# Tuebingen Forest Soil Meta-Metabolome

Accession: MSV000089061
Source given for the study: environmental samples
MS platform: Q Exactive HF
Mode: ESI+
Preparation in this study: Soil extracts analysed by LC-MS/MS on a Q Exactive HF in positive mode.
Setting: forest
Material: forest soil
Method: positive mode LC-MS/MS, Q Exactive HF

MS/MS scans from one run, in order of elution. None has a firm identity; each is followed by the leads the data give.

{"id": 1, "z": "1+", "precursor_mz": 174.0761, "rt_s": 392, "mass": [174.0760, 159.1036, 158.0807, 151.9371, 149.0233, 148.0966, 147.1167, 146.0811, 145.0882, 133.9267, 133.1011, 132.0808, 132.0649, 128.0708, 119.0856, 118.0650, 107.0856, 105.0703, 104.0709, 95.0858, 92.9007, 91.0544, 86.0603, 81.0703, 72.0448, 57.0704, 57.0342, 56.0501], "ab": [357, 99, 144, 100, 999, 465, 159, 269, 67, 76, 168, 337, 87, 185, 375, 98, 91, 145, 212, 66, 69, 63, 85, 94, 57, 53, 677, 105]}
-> Composition C7H12NO4+; not identified further.

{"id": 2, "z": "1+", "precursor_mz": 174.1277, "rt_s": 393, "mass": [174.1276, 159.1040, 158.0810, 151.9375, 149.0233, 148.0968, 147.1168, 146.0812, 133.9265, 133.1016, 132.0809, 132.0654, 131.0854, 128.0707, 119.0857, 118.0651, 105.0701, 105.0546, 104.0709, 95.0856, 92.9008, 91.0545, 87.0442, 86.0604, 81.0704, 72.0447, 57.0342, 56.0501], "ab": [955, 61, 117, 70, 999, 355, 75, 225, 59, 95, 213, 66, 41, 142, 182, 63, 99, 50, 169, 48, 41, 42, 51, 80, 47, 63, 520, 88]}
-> Tentative composition C12H16N+. Some main peaks are unassigned, so the spectrum may be mixed.

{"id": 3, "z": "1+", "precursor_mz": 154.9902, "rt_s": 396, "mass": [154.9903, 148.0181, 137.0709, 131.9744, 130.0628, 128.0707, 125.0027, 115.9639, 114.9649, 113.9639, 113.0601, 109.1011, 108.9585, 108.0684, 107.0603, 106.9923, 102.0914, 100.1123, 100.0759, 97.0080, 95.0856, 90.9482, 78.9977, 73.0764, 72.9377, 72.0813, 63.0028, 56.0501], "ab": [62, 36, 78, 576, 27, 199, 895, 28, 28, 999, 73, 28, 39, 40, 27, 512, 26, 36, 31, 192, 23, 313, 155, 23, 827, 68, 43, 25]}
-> Probably not a sample metabolite as such: iron adduct ion, FeC4H7N2O+. Confidence 0.90.

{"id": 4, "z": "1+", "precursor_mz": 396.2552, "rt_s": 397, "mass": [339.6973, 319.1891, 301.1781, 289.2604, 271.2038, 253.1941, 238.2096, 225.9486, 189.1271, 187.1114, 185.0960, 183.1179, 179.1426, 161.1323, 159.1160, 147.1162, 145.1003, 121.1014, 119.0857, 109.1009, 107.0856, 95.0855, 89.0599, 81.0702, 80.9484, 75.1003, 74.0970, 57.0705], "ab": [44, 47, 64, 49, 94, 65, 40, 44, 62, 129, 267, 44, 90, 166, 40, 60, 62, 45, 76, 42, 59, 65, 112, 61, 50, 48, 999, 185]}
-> By mass alone: 161.1323 C12H17+, 119.0857 C9H11+, 107.0856 C8H11+, 95.0855 C7H11+, 89.0599 C4H9O2+, 81.0702 C6H9+.

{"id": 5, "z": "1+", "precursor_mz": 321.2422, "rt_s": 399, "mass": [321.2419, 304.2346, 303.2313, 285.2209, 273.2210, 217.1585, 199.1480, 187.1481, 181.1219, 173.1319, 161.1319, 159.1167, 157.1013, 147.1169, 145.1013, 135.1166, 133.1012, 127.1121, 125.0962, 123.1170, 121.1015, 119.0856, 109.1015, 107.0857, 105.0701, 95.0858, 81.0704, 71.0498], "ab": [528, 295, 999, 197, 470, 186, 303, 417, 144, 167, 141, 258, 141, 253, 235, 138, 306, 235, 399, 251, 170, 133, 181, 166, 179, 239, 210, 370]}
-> Ion C20H33O3+, likely [M+H]+ of C20H32O3; structure open. Confidence 0.84.
Fragment ions: m/z 321.2419 C20H33O3+ (precursor) | m/z 303.2313 C20H31O2+ loss of H2O | m/z 285.2209 C20H29O+ loss of 2 H2O | m/z 273.2210 C19H29O+ loss of CH4O2 | m/z 217.1585 C15H21O+ | m/z 187.1481 C14H19+ | m/z 181.1219 C11H17O2+ | m/z 173.1319 C13H17+ | m/z 161.1319 C12H17+ | m/z 159.1167 C12H15+ | m/z 157.1013 C12H13+ | m/z 147.1169 C11H15+ | m/z 145.1013 C11H13+ | m/z 135.1166 C10H15+ | m/z 127.1121 C8H15O+ | m/z 125.0962 C8H13O+ | m/z 123.1170 C9H15+ | m/z 119.0856 C9H11+ | m/z 109.1015 C8H13+ | m/z 107.0857 C8H11+ | m/z 105.0701 C8H9+ | m/z 95.0858 C7H11+ | m/z 81.0704 C6H9+ | m/z 71.0498 C4H7O+

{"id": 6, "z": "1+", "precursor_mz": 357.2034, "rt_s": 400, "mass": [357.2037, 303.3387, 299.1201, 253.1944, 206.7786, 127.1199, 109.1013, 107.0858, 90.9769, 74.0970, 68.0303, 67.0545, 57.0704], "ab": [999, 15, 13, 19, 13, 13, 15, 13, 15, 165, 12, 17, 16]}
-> Composition C20H30NaO4+; not identified further. This scan alone may not settle the call.

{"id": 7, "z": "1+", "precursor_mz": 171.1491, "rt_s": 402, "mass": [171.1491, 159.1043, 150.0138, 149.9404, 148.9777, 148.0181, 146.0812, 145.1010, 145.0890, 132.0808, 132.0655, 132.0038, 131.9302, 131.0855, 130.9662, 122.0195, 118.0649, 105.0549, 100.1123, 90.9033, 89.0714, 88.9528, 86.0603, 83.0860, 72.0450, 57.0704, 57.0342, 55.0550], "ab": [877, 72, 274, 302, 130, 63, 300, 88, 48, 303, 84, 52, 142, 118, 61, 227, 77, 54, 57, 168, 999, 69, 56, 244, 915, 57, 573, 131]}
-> Ion C9H19N2O+, likely [M+H]+ of C9H18N2O; structure open. Confidence 0.71.
Fragment ions: m/z 171.1491 C9H19N2O+ (precursor) | m/z 100.1123 C6H14N+ loss of C3H5NO | m/z 89.0714 C3H9N2O+ loss of C6H10 | m/z 86.0603 C4H8NO+ loss of C5H11N | m/z 83.0860 C6H11+ loss of C3H8N2O | m/z 72.0450 C3H6NO+ loss of C6H13N | m/z 57.0704 C4H9+ | m/z 57.0342 C3H5O+ | m/z 55.0550 C4H7+

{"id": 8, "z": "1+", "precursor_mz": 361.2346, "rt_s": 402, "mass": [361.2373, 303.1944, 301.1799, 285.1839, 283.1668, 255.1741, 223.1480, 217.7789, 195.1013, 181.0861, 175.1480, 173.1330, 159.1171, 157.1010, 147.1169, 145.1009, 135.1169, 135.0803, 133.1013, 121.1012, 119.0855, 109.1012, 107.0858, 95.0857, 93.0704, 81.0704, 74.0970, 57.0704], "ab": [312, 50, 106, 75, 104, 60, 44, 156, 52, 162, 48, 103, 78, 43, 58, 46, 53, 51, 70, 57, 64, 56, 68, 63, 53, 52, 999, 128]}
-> Composition C20H34NaO4+; not identified further. This scan alone may not settle the call. Some main peaks are unassigned, so the spectrum may be mixed.

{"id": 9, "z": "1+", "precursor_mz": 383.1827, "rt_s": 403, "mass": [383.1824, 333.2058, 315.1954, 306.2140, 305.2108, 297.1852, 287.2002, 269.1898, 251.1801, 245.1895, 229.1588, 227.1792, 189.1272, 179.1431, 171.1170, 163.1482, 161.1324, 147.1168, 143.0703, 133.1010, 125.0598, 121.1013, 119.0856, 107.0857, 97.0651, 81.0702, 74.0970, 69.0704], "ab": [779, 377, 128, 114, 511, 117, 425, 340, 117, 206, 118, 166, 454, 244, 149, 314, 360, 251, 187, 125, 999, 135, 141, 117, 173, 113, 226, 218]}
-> Ion C21H28NaO5+, likely [M+Na]+ of C21H28O5; structure open. Confidence 0.77.
Chance of each structure for C21H28O5 [M+Na]+: Cortisone, CC12CCC(=O)C=C1CCC1C2C(=O)CC2(C)C1CCC2(O)C(=O)CO: 0.07 | COC(=O)C1(C)CCCC23COC4C5OC(=O)C=C5C(C)C(CCC12)C43: 0.04 | aldosterone hemiacetal, CC12CCC(=O)C=C1CCC1C2C2CC3(C(O)O2)C(C(=O)CO)CCC13: 0.03 | other: 0.86
Fragment ions: m/z 383.1824 C21H28NaO5+ (precursor) | m/z 315.1954 C20H27O3+ loss of CHNaO2 | m/z 297.1852 C20H25O2+ loss of CH3NaO3 | m/z 287.2002 C19H27O2+ loss of C2HNaO3 | m/z 269.1898 C19H25O+ | m/z 251.1801 C19H23+ | m/z 245.1895 C17H25O+ | m/z 229.1588 C16H21O+ | m/z 227.1792 C17H23+ | m/z 189.1272 C13H17O+ | m/z 179.1431 C12H19O+ | m/z 171.1170 C13H15+ | m/z 163.1482 C12H19+ | m/z 161.1324 C12H17+ | m/z 147.1168 C11H15+ | m/z 143.0703 C7H11O3+ | m/z 125.0598 C7H9O2+ | m/z 119.0856 C9H11+ | m/z 107.0857 C8H11+ | m/z 97.0651 C6H9O+ | m/z 81.0702 C6H9+ | m/z 69.0704 C5H9+

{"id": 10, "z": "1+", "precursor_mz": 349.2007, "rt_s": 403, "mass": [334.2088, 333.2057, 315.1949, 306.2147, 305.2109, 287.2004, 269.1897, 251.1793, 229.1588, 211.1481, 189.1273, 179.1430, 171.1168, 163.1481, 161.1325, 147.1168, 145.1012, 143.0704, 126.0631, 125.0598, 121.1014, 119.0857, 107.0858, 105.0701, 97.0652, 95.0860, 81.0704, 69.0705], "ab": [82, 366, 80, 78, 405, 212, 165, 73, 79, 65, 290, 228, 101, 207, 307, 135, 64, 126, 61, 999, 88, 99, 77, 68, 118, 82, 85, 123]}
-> Ion C20H29O5+, likely [M+H]+ of C20H28O5; structure open. Confidence 0.81.
Chance of each structure for C20H28O5 [M+H]+: CC1CC(O)C2(C)C(C(=O)O)=CCCC2C1(C)CCC1=CCOC1=O: 0.07 | COC1=C(C)C(=O)C2(C)C(C(C)=CCC(C)C)C3C=C(C)C2(OO3)O1: 0.04 | other: 0.89
Fragment ions: m/z 305.2109 C19H29O3+ loss of CO2 | m/z 287.2004 C19H27O2+ loss of CH2O3 | m/z 269.1897 C19H25O+ loss of CH4O4 | m/z 251.1793 C19H23+ loss of CH6O5 | m/z 229.1588 C16H21O+ | m/z 211.1481 C16H19+ | m/z 189.1273 C13H17O+ | m/z 179.1430 C12H19O+ | m/z 171.1168 C13H15+ | m/z 163.1481 C12H19+ | m/z 161.1325 C12H17+ | m/z 147.1168 C11H15+ | m/z 145.1012 C11H13+ | m/z 143.0704 C7H11O3+ | m/z 125.0598 C7H9O2+ | m/z 119.0857 C9H11+ | m/z 107.0858 C8H11+ | m/z 105.0701 C8H9+ | m/z 97.0652 C6H9O+ | m/z 95.0860 C7H11+ | m/z 81.0704 C6H9+ | m/z 69.0705 C5H9+

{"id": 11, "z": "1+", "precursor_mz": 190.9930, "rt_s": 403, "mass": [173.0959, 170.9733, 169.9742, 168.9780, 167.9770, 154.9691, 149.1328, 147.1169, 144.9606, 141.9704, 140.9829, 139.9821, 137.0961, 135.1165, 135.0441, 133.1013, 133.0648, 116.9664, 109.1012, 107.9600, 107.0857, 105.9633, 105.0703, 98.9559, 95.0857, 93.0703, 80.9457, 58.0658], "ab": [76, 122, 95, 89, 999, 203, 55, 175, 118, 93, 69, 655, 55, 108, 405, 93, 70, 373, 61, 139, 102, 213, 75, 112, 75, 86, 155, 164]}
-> Likely inorganic or metal-containing ion. Confidence 0.80.

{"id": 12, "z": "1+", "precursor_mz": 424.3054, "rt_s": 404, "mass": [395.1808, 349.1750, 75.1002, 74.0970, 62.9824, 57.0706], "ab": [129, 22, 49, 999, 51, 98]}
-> Tentative composition C24H42NO5+. This scan alone may not settle the call. Confidence 0.85.
Fragment ions: m/z 74.0970 C4H12N+ | m/z 57.0706 C4H9+

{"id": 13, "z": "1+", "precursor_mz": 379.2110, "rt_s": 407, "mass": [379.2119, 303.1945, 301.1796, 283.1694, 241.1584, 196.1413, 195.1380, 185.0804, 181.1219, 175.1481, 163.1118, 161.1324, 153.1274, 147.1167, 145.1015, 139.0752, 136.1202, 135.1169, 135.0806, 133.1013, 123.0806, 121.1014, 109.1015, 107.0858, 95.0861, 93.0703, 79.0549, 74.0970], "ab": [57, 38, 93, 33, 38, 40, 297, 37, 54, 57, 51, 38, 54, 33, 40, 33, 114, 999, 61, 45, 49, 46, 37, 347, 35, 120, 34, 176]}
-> Ion C21H31O6+, likely [M+H]+ of C21H30O6; structure open. Confidence 0.85.
Fragment ions: m/z 379.2119 C21H31O6+ (precursor) | m/z 301.1796 C19H25O3+ loss of C2H6O3 | m/z 195.1380 C12H19O2+ | m/z 181.1219 C11H17O2+ | m/z 175.1481 C13H19+ | m/z 163.1118 C11H15O+ | m/z 153.1274 C10H17O+ | m/z 145.1015 C11H13+ | m/z 135.1169 C10H15+ | m/z 135.0806 C9H11O+ | m/z 123.0806 C8H11O+ | m/z 107.0858 C8H11+ | m/z 93.0703 C7H9+

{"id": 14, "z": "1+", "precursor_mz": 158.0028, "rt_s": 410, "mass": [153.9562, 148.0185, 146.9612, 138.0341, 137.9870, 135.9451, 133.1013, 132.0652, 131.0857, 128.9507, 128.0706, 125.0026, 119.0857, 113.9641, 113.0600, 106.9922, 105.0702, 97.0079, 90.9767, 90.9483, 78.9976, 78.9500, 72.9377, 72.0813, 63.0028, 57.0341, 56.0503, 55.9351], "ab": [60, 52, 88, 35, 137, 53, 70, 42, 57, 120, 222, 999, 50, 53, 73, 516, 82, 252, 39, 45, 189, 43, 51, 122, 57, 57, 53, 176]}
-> Unassigned.

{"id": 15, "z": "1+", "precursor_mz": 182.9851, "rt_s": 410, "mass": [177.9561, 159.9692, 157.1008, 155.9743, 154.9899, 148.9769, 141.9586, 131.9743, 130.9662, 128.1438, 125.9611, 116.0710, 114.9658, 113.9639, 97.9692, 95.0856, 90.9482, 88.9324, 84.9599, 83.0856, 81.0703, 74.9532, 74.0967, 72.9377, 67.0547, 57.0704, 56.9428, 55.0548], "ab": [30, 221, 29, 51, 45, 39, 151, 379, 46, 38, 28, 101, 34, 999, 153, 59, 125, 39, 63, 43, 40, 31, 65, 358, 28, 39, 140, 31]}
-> Likely inorganic or metal-containing ion. Confidence 0.80.

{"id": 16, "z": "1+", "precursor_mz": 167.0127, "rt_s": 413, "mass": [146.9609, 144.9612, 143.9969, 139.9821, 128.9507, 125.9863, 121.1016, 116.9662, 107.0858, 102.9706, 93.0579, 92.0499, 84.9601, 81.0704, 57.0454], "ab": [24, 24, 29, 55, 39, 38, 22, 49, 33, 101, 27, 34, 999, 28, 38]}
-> Likely inorganic or metal-containing ion. Confidence 0.80.

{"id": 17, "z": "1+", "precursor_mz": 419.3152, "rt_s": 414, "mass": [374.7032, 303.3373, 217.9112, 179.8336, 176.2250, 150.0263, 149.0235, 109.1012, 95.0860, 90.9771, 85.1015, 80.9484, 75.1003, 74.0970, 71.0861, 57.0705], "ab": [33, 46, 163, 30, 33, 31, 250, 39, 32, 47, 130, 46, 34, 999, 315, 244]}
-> Ion C26H43O4+, likely [M+H]+ of C26H42O4; structure open. Some main peaks are unassigned, so the spectrum may be mixed.

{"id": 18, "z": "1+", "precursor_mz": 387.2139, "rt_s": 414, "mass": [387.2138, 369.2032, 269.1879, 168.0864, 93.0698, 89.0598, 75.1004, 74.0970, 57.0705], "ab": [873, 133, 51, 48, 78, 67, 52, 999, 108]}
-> Composition C21H32NaO5+; not identified further. Another ion of the same compound would help confirm this.

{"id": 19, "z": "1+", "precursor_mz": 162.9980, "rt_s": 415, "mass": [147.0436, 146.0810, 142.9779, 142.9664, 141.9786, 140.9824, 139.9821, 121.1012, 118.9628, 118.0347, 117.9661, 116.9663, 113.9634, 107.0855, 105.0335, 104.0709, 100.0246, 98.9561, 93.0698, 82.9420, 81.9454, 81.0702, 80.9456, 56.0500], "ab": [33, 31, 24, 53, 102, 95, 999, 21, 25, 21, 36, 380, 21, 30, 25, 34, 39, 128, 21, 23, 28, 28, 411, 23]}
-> Likely inorganic or metal-containing ion. Confidence 0.80.
